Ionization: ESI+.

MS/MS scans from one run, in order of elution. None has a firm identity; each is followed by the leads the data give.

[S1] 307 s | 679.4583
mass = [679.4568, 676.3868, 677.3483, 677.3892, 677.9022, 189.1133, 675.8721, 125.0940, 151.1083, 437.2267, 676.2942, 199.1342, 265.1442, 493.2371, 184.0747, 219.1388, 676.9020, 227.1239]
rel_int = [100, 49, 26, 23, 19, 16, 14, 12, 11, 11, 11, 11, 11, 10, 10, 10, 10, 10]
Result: Ion formula probably C33H68NaO12+. Another ion of the same compound would help confirm this.

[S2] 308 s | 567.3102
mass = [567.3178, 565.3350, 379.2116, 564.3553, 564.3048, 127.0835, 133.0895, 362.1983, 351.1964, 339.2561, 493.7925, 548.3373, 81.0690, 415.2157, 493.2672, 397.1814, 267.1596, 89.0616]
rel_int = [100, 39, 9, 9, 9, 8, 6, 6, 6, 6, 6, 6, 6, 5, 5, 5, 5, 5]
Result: Small ions: 81.0690 C6H9+.

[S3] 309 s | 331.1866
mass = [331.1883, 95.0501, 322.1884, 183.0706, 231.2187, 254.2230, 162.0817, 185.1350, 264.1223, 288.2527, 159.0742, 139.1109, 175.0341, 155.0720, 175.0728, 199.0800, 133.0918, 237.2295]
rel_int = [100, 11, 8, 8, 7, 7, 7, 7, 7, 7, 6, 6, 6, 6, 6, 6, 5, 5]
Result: Ion formula probably C18H28NaO4+. This scan alone may not settle the call.

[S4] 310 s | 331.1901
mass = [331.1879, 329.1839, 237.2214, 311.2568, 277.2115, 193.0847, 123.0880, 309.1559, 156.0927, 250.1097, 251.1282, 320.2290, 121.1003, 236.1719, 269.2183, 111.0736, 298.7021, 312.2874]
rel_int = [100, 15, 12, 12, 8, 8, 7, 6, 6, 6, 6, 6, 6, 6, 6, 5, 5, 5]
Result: Ion formula probably C20H27O4+.

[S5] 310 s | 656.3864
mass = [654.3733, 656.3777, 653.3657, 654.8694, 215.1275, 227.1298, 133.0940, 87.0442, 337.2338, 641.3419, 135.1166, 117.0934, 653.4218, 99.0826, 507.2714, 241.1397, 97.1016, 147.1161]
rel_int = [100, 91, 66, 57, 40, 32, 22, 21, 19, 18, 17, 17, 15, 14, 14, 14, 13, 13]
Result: Small ions: 135.1166 C10H15+, 97.1016 C7H13+, 87.0442 C4H7O2+.

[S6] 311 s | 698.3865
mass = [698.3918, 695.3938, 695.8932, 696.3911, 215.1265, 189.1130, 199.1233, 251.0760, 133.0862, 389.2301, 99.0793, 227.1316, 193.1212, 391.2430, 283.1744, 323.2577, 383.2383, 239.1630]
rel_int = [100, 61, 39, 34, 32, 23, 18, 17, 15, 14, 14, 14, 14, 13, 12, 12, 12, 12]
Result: Small ions: 133.0862 C6H13O3+. Commonly read as 133.0862 (polyethylene glycol unit), though other structures fit.

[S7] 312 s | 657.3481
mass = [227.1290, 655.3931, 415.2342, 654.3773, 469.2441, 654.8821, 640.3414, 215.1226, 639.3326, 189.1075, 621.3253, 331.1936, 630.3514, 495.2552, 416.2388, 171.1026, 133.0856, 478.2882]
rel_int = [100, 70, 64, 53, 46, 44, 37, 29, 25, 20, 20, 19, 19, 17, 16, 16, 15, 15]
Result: Mass differences fit 2 H2O to 621.3253. Small ions: 133.0856 C6H13O3+. Commonly read as 133.0856 (polyethylene glycol unit), though other structures fit.

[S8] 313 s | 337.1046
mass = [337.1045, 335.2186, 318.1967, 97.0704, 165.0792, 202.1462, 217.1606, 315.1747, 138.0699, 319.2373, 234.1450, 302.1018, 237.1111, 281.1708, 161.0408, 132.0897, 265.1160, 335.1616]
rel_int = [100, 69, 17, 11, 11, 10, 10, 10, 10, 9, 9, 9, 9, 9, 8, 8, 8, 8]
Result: Ion formula probably C18H18NaO5+. This scan alone may not settle the call.

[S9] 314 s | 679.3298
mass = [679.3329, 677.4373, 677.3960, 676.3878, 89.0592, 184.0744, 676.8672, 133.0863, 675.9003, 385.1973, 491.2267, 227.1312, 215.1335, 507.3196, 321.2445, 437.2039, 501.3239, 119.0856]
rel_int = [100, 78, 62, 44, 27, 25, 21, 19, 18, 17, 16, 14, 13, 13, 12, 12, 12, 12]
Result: Small ions: 133.0863 C6H13O3+, 119.0856 C9H11+, 89.0592 C4H9O2+. Commonly read as 133.0863 (polyethylene glycol unit), 89.0592 (polyethylene glycol unit), though other structures fit.

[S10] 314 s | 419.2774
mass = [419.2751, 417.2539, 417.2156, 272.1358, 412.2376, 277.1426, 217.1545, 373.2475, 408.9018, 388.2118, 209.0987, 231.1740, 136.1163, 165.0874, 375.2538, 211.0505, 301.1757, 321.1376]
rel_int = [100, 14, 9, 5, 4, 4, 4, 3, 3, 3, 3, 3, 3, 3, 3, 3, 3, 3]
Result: Not annotated.

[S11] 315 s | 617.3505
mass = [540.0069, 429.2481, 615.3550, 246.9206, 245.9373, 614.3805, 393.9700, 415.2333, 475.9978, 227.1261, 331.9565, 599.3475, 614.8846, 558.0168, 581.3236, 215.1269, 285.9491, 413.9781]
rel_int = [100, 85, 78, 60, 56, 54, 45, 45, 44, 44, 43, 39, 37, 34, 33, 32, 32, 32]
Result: The ion is C31H53O12+. This scan alone may not settle the call. Much of the strong signal is not assigned to this ion.

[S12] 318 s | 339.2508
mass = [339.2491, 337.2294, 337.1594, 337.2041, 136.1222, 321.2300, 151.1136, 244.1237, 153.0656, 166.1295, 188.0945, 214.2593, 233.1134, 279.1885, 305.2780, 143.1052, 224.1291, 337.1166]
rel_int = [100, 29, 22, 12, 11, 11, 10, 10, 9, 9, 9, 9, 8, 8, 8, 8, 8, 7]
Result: Unassigned.

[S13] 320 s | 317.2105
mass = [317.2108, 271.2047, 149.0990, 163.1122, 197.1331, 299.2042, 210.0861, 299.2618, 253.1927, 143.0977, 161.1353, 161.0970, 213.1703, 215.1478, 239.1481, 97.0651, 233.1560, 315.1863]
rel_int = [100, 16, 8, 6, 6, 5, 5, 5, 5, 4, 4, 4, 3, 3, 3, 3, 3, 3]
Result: Mass differences fit CH2O2 to 271.2047. The ion is C20H29O3+.

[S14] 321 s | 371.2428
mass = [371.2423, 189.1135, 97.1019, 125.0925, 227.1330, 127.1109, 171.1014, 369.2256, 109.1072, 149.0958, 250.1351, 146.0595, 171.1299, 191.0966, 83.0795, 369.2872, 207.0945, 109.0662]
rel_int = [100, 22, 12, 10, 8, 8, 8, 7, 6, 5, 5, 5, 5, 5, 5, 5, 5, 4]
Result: Ion formula probably C20H35O6+. This scan alone may not settle the call.

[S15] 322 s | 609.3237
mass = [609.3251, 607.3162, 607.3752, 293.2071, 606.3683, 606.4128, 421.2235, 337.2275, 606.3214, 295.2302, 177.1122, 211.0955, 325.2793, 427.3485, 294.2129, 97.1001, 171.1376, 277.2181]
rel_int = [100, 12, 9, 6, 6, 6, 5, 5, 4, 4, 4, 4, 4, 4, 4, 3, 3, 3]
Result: Ion formula probably C30H50NaO11+. Another ion of the same compound would help confirm this.
